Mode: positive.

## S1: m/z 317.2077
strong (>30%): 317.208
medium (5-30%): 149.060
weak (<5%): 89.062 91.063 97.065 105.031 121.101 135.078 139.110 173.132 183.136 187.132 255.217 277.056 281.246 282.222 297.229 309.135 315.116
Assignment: Tentative composition C20H29O3+. This scan alone may not settle the call. It comes off at 6.2 min.

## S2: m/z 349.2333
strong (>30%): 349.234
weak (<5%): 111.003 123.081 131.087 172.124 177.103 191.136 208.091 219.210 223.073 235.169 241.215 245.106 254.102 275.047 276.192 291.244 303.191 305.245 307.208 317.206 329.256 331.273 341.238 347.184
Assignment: Precursor loses CH4O to 317.206, CO2 to 305.245, C2H6O to 303.191. Tentative composition C19H34NaO4+. This ion alone may not settle the call. It comes off at 6.3 min.

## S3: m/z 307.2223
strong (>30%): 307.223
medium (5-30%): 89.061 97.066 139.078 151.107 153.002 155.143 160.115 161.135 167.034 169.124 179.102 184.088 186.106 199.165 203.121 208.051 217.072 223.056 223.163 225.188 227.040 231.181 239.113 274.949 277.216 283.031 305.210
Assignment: The ion is C17H32NaO3+. This ion alone may not settle the call. It comes off at 6.3 min.

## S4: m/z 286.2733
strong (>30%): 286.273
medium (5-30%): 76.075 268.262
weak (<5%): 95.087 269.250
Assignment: Precursor loses H2O to 268.262. Assigned ions: 268.262 C17H34NO+, 76.075 C3H10NO+. Tentatively N-(2-hydroxypropyl)tetradecanamide, CCCCCCCCCCCCCC(=O)NCC(C)O or a related isomer (C17H35NO2, [M+H]+). Class: Fatty Acyls. It comes off at 6.3 min.
Possible structures for C17H35NO2 [M+H]+ (probability): N-(2-hydroxypropyl)tetradecanamide, CCCCCCCCCCCCCC(=O)NCC(C)O 61%; other 39%

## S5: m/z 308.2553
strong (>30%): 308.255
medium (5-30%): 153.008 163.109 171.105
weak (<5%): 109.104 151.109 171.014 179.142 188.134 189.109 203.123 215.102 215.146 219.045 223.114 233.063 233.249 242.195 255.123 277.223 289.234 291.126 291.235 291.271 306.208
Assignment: Tentative composition C19H34NO2+. This scan alone may not settle the call. It comes off at 6.3 min.

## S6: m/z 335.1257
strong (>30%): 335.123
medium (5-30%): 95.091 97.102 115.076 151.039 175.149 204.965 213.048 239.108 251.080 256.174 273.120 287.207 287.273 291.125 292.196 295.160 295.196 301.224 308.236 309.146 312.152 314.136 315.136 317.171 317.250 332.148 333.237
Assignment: The ion is C19H20NaO4+. This ion alone may not settle the call. Much of the strong signal is not assigned to this ion. It comes off at 6.3 min.

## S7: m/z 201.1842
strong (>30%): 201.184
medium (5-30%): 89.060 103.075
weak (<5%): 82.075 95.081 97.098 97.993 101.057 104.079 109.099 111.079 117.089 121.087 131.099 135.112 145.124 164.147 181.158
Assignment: Ion C12H25O2+, likely [M+H]+ of C12H24O2; structure open. Class: Fatty Acyls. This scan alone may not settle the call. It comes off at 6.3 min.

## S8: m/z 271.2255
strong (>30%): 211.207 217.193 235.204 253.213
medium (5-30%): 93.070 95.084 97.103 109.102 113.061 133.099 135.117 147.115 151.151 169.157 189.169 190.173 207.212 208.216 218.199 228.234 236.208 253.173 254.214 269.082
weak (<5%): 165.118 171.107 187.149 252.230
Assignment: Precursor loses 2 H2O to 235.204, 3 H2O to 217.193. Ion C16H31O3+, likely [M+H]+ of C16H30O3; structure open. This scan alone may not settle the call. It comes off at 6.3 min.

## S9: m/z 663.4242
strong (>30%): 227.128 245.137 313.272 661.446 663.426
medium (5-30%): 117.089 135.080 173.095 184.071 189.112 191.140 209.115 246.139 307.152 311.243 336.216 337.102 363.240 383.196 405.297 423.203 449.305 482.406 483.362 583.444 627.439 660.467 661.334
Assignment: Precursor loses C6H12O6 to 483.362. Tentative composition C32H64NaO12+. This ion alone may not settle the call. It comes off at 6.3 min.

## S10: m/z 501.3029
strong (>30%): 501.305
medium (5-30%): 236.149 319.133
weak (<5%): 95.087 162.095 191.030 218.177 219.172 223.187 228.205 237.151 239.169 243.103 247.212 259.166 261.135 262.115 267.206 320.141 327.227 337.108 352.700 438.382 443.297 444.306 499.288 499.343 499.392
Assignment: The ion is C24H46NaO9+. This scan alone may not settle the call. It comes off at 6.4 min.

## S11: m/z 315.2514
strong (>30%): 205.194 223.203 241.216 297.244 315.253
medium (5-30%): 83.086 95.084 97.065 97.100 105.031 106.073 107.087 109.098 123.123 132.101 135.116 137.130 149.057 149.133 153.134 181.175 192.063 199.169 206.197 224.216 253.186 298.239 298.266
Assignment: The ion is C18H35O4+. This scan alone may not settle the call. It comes off at 6.4 min.

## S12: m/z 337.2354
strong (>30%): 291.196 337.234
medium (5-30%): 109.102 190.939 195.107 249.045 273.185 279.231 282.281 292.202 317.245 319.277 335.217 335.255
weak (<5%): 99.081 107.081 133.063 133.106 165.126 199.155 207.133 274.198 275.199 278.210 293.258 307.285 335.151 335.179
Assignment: Tentative composition C20H33O4+. This scan alone may not settle the call. It comes off at 6.4 min.

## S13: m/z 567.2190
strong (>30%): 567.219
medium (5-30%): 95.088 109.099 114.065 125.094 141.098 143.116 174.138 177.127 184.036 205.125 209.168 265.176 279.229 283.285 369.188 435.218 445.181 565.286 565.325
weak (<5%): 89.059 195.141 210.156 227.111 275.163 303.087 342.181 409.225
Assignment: Tentative composition C29H36NaO10+. This scan alone may not settle the call. It comes off at 6.4 min.

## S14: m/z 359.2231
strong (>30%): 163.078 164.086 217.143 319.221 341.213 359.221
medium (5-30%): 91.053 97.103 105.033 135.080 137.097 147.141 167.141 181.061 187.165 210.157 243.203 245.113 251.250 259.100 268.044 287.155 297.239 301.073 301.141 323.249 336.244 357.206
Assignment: Precursor loses H2O to 341.213. Tentative composition C22H31O4+. This scan alone may not settle the call. Much of the strong signal is not assigned to this ion. It comes off at 6.4 min.

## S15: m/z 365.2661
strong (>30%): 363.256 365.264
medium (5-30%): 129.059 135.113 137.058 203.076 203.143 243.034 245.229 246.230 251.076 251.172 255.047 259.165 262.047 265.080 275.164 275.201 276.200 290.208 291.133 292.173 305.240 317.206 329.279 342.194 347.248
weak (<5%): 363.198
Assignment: Tentative composition C20H38NaO4+. This ion alone may not settle the call. Much of the strong signal is not assigned to this ion. It comes off at 6.4 min.

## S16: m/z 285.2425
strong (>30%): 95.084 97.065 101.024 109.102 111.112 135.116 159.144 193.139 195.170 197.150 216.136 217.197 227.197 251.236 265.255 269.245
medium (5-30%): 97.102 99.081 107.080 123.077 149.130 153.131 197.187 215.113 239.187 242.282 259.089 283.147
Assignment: Main product ions: 135.116 C10H15+, 109.102 C8H13+, 101.024 C4H5O3+, 97.065 C6H9O+. Tentative composition C17H33O3+. Much of the strong signal is not assigned to this ion. It comes off at 6.4 min.

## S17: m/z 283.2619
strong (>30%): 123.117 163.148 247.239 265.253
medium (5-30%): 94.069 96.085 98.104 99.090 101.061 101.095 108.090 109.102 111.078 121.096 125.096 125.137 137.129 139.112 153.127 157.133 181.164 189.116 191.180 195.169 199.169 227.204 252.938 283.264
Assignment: Precursor loses H2O to 265.253, 2 H2O to 247.239. Fragments: 265.253 C18H33O+, 123.117 C9H15+. The ion is C18H35O2+. It comes off at 6.5 min.

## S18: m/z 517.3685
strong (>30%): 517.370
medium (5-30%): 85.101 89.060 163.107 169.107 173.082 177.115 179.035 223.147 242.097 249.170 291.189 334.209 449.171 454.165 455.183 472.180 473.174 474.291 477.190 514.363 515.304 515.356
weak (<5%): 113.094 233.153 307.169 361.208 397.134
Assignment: Tentative composition C26H54NaO8+. This ion alone may not settle the call. It comes off at 6.5 min.

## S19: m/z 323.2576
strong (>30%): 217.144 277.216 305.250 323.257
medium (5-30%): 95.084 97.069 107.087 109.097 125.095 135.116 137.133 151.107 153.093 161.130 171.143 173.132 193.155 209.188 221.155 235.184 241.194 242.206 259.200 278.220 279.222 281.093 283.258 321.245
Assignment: Precursor loses C2H6O to 277.216. Assigned ions: 277.216 C18H29O2+, 221.155 C14H21O2+, 173.132 C13H17+, 135.116 C10H15+, 125.095 C8H13O+, 95.084 C7H11+. The ion is C20H35O3+. It comes off at 6.5 min.

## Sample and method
Sample origin: Homo sapiens
Instrument: maXis
Study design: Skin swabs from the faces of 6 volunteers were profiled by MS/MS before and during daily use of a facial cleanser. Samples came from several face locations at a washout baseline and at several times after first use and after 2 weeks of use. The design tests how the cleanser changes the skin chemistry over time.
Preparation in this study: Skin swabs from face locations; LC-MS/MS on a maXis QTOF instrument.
Sample: material: facial skin swab; treatment: no cleanser (washout, water only); time: end of washout, week 4
Title: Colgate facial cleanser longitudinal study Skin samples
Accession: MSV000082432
